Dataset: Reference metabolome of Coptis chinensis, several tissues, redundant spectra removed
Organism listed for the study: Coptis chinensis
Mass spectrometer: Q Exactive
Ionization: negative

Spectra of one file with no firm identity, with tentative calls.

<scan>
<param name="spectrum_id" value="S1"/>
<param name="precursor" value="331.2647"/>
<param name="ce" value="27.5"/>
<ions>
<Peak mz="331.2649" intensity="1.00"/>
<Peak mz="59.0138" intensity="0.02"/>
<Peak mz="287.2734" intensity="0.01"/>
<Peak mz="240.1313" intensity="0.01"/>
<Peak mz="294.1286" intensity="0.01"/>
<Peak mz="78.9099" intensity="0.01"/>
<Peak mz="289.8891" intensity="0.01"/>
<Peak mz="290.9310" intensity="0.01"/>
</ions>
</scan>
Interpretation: C22H35O2-; most likely C22H36O2 as [M-H]-. No structure assigned.

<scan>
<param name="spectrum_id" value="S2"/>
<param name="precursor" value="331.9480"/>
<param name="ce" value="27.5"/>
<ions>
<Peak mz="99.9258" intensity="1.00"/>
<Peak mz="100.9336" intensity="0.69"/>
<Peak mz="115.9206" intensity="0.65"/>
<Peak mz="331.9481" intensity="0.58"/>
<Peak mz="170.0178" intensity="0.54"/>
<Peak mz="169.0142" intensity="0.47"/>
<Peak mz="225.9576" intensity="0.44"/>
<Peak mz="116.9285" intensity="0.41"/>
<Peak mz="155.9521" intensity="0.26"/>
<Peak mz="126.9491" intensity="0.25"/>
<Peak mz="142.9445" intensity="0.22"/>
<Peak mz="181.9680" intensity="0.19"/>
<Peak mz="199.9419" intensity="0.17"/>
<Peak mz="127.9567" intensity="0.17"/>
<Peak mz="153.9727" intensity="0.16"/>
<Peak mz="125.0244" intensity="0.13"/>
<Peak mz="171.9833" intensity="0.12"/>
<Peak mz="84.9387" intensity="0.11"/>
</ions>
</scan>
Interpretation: Likely inorganic or metal-containing ion.

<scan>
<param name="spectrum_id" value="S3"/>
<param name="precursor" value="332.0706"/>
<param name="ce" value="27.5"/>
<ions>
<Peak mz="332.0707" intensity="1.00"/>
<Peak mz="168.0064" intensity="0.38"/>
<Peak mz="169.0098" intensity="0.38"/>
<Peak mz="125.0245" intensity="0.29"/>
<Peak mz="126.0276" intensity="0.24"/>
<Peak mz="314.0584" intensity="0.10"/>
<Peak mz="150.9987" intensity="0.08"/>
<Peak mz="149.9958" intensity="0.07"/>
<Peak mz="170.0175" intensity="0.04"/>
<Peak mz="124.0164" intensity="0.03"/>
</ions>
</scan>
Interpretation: Losses from the precursor: C6H10O5 to 170.0175. Small ions: 125.0245 C6H5O3-.

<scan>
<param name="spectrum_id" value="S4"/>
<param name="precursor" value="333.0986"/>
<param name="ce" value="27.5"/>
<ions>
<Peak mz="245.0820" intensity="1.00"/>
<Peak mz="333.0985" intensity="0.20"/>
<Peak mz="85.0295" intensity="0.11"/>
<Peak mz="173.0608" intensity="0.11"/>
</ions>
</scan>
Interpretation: Best ion formula, uncertain: C17H17O7-.
Assigned peaks: 333.0985: C17H17O7- (precursor); 245.0820: C14H13O4- (loss of C3H4O3); 173.0608: C11H9O2-; 85.0295: C4H5O2-
Structure candidates for C17H18O7 [M-H]-, most likely first: COc1ccc2c(c1O)C(=O)C1(CCC(C)=O)C(O)OC(=O)C1C2 0.11; not listed 0.89

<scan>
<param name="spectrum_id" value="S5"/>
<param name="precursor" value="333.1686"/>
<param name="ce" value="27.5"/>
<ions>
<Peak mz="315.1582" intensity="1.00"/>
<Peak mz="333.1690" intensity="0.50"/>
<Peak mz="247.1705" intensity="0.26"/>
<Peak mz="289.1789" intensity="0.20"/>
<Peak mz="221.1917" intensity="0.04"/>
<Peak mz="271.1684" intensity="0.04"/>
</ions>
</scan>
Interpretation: Best ion formula, uncertain: C19H25O5-.

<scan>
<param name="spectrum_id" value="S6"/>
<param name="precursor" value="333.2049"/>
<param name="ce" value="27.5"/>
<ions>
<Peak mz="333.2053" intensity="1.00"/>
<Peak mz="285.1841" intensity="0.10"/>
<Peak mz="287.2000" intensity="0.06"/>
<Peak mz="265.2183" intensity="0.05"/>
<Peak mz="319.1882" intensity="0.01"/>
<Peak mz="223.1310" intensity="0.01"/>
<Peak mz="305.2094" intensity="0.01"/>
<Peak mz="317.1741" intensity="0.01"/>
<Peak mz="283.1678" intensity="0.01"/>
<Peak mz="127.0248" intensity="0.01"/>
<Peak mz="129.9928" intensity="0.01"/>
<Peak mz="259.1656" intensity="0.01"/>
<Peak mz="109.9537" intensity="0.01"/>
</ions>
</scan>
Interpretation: Losses from the precursor: CO to 305.2094, CH2O2 to 287.2000.

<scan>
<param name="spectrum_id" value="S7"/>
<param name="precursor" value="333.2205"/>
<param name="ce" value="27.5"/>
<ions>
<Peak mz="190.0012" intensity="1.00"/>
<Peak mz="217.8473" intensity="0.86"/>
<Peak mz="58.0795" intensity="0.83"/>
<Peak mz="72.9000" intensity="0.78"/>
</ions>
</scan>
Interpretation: Best ion formula, uncertain: C18H34ClO3-. Much of the strong signal is not assigned to this ion.

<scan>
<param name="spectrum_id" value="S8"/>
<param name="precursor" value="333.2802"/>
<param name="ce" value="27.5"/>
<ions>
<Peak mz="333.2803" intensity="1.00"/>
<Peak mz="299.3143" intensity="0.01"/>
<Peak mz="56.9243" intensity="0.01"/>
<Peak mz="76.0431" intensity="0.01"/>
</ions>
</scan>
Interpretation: Best ion formula, uncertain: C22H37O2-.
